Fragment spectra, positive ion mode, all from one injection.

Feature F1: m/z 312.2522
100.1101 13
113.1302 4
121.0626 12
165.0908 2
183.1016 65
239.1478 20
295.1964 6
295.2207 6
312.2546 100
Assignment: Likely NP-40, CC(C)(C)CC(C)(C)c1ccc(OCCOCCO)cc1 (C18H30O3, [M+NH4]+). Class: Benzene and substituted derivatives. Estimated probability 0.76. RT = 0.1 min.
Peaks:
m/z 183.1016 C10H15O3+
m/z 312.2546 C18H34NO3+ (precursor)
Candidates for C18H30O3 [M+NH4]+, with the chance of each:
NP-40, CC(C)(C)CC(C)(C)c1ccc(OCCOCCO)cc1 0.76
none of these 0.24

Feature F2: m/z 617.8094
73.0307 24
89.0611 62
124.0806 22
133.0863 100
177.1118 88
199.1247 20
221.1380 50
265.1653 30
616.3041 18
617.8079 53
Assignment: Fragments with one fitting formula: 133.0863 C6H13O3+. Possible markers: 133.0863 (polyethylene glycol unit). RT = 0.3 min

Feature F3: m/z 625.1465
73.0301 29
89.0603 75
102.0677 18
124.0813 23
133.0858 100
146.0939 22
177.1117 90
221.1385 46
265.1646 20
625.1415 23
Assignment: Fragments with one fitting formula: 89.0603 C4H9O2+. Possible markers: 89.0603 (polyethylene glycol unit). RT = 0.3 min

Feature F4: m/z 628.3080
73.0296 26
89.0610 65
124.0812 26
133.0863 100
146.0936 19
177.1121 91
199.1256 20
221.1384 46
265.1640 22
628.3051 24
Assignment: Fragments with one fitting formula: 133.0863 C6H13O3+. Possible markers: 133.0863 (polyethylene glycol unit). RT = 0.3 min

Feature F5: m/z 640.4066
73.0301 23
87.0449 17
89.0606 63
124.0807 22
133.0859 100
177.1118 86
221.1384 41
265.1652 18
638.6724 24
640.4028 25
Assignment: Fragments with one fitting formula: 89.0606 C4H9O2+, 87.0449 C4H7O2+. Possible markers: 89.0606 (polyethylene glycol unit). RT = 0.3 min

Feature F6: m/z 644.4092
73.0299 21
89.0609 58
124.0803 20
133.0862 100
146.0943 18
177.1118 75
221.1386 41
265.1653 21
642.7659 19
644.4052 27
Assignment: Fragments with one fitting formula: 133.0862 C6H13O3+. Possible markers: 133.0862 (polyethylene glycol unit). RT = 0.3 min

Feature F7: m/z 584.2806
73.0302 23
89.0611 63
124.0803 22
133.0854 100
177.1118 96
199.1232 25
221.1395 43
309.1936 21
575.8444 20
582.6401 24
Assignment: Unassigned. RT = 0.3 min

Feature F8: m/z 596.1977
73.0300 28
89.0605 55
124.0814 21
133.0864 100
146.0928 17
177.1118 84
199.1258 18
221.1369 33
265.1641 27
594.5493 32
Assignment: Fragments with one fitting formula: 133.0864 C6H13O3+, 89.0605 C4H9O2+. Possible markers: 133.0864 (polyethylene glycol unit), 89.0605 (polyethylene glycol unit). RT = 0.3 min

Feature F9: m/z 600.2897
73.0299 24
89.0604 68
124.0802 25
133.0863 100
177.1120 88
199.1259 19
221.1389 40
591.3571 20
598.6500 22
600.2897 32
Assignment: Best ion formula, uncertain: C31H42N3O9+. The call may need more than this one scan. Estimated probability 0.52. RT = 0.3 min

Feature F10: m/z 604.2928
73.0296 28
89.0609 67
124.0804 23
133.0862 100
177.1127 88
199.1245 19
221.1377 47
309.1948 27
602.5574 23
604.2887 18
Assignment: Fragments with one fitting formula: 133.0862 C6H13O3+. Possible markers: 133.0862 (polyethylene glycol unit). RT = 0.3 min

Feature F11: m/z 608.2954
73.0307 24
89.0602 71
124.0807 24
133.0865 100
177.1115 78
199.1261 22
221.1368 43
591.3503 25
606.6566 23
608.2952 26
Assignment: Fragments with one fitting formula: 133.0865 C6H13O3+, 89.0602 C4H9O2+. Possible markers: 133.0865 (polyethylene glycol unit), 89.0602 (polyethylene glycol unit). RT = 0.3 min

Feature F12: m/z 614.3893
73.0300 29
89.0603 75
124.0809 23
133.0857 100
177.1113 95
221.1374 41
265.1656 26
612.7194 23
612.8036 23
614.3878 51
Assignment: Fragments with one fitting formula: 89.0603 C4H9O2+. Possible markers: 89.0603 (polyethylene glycol unit). RT = 0.3 min

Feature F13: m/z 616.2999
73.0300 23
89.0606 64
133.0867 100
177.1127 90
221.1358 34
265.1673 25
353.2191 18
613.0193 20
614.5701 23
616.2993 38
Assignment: Fragments with one fitting formula: 133.0867 C6H13O3+, 89.0606 C4H9O2+. Possible markers: 133.0867 (polyethylene glycol unit), 89.0606 (polyethylene glycol unit). RT = 0.3 min

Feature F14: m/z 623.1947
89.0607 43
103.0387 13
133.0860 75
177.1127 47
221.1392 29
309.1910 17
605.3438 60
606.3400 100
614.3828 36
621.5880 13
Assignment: Fragments with one fitting formula: 133.0860 C6H13O3+, 103.0387 C4H7O3+. Possible markers: 133.0860 (polyethylene glycol unit). RT = 0.3 min

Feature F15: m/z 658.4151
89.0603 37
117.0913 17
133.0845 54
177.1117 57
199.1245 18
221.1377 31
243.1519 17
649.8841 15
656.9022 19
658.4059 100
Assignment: Fragments with one fitting formula: 117.0913 C6H13O2+, 89.0603 C4H9O2+. Possible markers: 89.0603 (polyethylene glycol unit). RT = 0.3 min

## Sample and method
Organism or sample type: Rattus norvegicus
Study design: Rats selectively bred for low (LCR) or high (HCR) running capacity were sampled at rest or after 10 minutes of exercise. Mitochondria isolated from gastrocnemius muscle were profiled by lipidomics-style LC-MS. The design compares exercise versus rest and the two lines.
This injection: treatment: rest (no exercise); method: positive mode; material: isolated skeletal muscle mitochondria (gastrocnemius); strain: low capacity runner (LCR)
Dataset: Metabolomics Workbench ST000671 - GNPS - LCR/HCR rat mitochondrial study
